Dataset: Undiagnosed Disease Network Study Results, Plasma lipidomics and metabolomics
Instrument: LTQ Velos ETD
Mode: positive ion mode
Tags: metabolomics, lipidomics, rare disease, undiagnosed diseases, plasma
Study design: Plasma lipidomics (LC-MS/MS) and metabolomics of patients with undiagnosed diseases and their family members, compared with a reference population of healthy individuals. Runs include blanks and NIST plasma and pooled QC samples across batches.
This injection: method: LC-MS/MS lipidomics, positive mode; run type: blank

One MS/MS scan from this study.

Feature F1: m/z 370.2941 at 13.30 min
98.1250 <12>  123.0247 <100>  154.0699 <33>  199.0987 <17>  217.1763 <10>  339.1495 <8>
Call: Tentative composition C21H40NO4+. This scan alone may not settle the call. Much of the strong signal is not assigned to this ion.
